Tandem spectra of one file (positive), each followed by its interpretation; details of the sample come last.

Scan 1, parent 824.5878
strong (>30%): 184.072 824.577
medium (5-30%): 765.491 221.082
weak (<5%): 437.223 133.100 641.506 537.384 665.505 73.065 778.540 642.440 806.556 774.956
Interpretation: Best ion formula, uncertain: C46H83NO9P+. Confidence 0.77. Observed at 5.3 min.
Annotated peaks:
- m/z 133.100 C10H13+
- m/z 184.072 C9H12O4+•
- m/z 437.223 C27H34O3P+
- m/z 824.577 C46H83NO9P+ precursor

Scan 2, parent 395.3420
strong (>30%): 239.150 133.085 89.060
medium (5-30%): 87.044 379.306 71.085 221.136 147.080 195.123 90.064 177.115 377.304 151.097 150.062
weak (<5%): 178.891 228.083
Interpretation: By mass alone: 89.060 C4H9O2+, 87.044 C4H7O2+, 71.085 C5H11+. Often a marker: 89.060 (polyethylene glycol unit); isomers are possible. No confident formula. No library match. Observed at 10.4 min.

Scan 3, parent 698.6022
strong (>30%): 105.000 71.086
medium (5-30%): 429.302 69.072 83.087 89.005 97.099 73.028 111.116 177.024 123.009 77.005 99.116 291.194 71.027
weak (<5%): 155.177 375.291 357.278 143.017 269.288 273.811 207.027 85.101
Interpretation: Best ion formula, uncertain: C41H80NO7+. This scan alone may not settle the call. Much of the strong signal is not assigned to this ion. Observed at 8.7 min.

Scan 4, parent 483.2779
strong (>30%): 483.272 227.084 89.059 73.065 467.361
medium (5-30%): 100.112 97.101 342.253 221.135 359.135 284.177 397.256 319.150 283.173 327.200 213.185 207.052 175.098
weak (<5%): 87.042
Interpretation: Neutral losses: C2H8NO4P to 342.253. By mass alone: 100.112 C6H14N+, 97.101 C7H13+, 73.065 C4H9O+. No confident formula. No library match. Observed at 3.0 min.

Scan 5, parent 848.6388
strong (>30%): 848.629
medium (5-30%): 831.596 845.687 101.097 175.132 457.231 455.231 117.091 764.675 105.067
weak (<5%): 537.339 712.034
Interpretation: Best ion formula, uncertain: C42H90NO15+. This scan alone may not settle the call. Observed at 3.0 min.

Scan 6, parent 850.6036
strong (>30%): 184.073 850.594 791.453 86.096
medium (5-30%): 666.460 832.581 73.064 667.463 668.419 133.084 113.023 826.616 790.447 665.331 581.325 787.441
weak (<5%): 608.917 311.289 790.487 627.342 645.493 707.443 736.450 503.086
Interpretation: Best ion formula, uncertain: C48H85NO9P+. Class: Glycerophospholipids. Confidence 0.75. Observed at 5.5 min.
Annotated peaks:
- m/z 73.064 C4H9O+
- m/z 86.096 C5H12N+
- m/z 113.023 C5H5O3+
- m/z 184.073 C5H15NO4P+
- m/z 581.325 C31H50O8P+
- m/z 832.581 C48H83NO8P+ (loss of H2O)
- m/z 850.594 C48H85NO9P+ precursor

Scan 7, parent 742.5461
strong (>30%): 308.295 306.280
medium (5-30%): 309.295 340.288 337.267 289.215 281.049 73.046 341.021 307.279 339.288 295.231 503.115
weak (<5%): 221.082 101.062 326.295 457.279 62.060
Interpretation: Ion C41H77NO8P+, likely [M+H]+ of C41H76NO8P; structure open. Class: Glycerophospholipids. This scan alone may not settle the call. Confidence 0.70. Observed at 5.5 min.
Ranked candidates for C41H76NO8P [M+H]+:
- CCCCCC=CCC=CCCCCCCCC(=O)OCC(O)COP(=O)(O)OCCNC(=O)CCCCCCCCCC=CCCCCCC: 0.26
- something else: 0.74
Annotated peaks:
- m/z 221.082 C12H13O4+
- m/z 289.215 C19H29O2+
- m/z 306.280 C20H36NO+
- m/z 308.295 C20H38NO+
- m/z 339.288 C21H39O3+

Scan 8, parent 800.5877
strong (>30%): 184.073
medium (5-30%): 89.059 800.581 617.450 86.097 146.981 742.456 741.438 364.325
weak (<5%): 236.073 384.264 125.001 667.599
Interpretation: Ion C44H83NO9P+, likely [M+H]+ of C44H82NO9P; structure open. Class: Glycerophospholipids. Confidence 0.72. Observed at 5.5 min.
Annotated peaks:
- m/z 86.097 C5H12N+
- m/z 184.073 C5H15NO4P+
- m/z 617.450 C34H66O7P+
- m/z 800.581 C44H83NO9P+ precursor

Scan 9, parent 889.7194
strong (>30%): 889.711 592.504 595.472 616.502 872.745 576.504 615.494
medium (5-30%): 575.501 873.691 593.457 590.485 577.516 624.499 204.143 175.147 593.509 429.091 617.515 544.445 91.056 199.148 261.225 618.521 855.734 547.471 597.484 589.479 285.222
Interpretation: Best ion formula, uncertain: C57H94NO6+. The selected precursor is its M+1 isotope peak. Confidence 0.67. Observed at 7.4 min.

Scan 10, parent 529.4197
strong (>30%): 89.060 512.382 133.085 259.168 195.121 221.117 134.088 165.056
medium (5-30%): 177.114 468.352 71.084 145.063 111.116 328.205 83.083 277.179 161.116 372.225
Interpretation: Best ion formula, uncertain: C26H58NO9+. The selected precursor is its M+1 isotope peak. Confidence 0.74. Observed at 12.5 min.

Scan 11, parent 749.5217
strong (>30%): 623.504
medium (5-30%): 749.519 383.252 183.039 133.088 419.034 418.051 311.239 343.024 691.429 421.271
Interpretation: Best ion formula, uncertain: C43H74O8P+. This scan alone may not settle the call. Confidence 0.73. Observed at 5.8 min.
Ranked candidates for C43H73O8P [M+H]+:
- CCC=CCC=CCC=CCC=CCCCCCCCCC(=O)OC(COC(=O)CCCCCCCC=CCC=CCCC)COP(=O)(O)OCC: 0.09
- CCC=CCC=CCC=CCC=CCCCCCCC(=O)OC(COC(=O)CCCCCCCC=CCC=CCCCCC)COP(=O)(O)OCC: 0.06
- CCC=CCC=CCC=CCCCCCCCCCC(=O)OC(COC(=O)CCCCCCCC=CCC=CCC=CCC)COP(=O)(O)OCC: 0.05
- CCC=CCC=CCC=CCC=CCC=CCC=CCCC(=O)OC(COC(=O)CCCCCCCCCCCCCCC)COP(=O)(O)OCC: 0.05
- CCC=CCC=CCC=CCC=CCCCCC(=O)OC(COC(=O)CCCCCCCCCC=CCC=CCCCCC)COP(=O)(O)OCC: 0.05
- something else: 0.70
Annotated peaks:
- m/z 421.271 C21H42O6P+
- m/z 691.429 C39H64O8P+ (loss of C4H10)
- m/z 749.519 C43H74O8P+ precursor

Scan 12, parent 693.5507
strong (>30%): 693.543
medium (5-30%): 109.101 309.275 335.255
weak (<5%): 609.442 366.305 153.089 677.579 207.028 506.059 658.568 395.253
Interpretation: Best ion formula, uncertain: C43H74NaO5+. Observed at 7.0 min.
Annotated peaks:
- m/z 109.101 C8H13+
- m/z 153.089 C7H14NaO2+
- m/z 309.275 C18H38NaO2+
- m/z 335.255 C19H36NaO3+
- m/z 395.253 C24H36NaO3+
- m/z 693.543 C43H74NaO5+ precursor

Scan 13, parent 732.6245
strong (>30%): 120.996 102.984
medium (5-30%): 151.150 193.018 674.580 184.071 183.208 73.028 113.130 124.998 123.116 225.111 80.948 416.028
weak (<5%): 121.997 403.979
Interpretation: Ion C42H86NO6S+, likely [M+NH4]+ of C42H82O6S; structure open. This scan alone may not settle the call. Confidence 0.71. Observed at 7.4 min.
Ranked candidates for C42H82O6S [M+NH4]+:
- octadecyl 3-(3-octadecoxy-3-oxopropyl)sulfonylpropanoate, CCCCCCCCCCCCCCCCCCOC(=O)CCS(=O)(=O)CCC(=O)OCCCCCCCCCCCCCCCCCC: 0.23
- CC(C)CCCCCCCCCCCCCCCOC(=O)CCS(=O)(=O)CCC(=O)OCCCCCCCCCCCCCCCC(C)C (in silico): 0.04
- something else: 0.73
Annotated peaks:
- m/z 73.028 C3H5O2+
- m/z 102.984 C3H3O2S+
- m/z 120.996 C3H5O3S+
- m/z 123.116 C9H15+
- m/z 193.018 C6H9O5S+
- m/z 225.111 C12H17O4+

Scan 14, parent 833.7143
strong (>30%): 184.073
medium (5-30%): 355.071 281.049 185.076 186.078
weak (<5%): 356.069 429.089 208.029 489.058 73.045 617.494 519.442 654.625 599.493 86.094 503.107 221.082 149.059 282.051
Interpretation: A weak lead: PC O-39:1, C47H94NO7P, [M+NH4]+. Confidence 0.57. Observed at 7.1 min.
Annotated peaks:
- m/z 184.073 C5H15NO4P+

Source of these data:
Instrument: 6560 Q-TOF LC/MS
Study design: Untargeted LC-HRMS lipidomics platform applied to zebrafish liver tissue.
Run details: run type: pooled QC
Project: Lipidomics of zebrafish liver tissues
Accession: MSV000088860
